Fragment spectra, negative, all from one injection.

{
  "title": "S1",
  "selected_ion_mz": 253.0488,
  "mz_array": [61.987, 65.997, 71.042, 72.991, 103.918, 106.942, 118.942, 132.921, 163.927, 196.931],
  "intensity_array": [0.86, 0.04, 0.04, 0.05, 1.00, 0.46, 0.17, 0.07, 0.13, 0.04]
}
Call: Likely inorganic or metal-containing ion. RT = 8.5 min Collision energy 30.

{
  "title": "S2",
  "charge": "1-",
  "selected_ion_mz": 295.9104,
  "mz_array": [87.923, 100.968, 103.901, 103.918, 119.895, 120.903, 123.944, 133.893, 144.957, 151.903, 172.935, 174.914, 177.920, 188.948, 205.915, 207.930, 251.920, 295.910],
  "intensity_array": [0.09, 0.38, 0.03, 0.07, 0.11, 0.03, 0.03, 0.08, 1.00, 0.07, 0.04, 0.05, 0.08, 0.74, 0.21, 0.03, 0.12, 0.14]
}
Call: Likely inorganic or metal-containing ion. RT = 8.6 min Collision energy 30.

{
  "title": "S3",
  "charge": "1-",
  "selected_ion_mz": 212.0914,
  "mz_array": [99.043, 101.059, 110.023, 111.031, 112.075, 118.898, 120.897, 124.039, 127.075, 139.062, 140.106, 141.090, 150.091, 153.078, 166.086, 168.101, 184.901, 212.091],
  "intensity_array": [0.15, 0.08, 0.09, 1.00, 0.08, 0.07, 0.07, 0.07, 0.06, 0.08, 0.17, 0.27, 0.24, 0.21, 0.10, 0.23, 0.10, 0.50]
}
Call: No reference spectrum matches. No formula scored well. Losses from the precursor: CO2 to 168.101, CH2O2 to 166.086. RT = 8.6 min Collision energy 30.

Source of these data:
Organism or sample type: Homo sapiens
Strain: RKO
Treatment: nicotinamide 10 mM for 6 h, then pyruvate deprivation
Method: negative mode, HSS T3 reversed phase
Time: 72 h pyruvate deprivation
Material: colorectal cancer cells
Genotype: SIRT3 knockdown (shSIRT3)
Study: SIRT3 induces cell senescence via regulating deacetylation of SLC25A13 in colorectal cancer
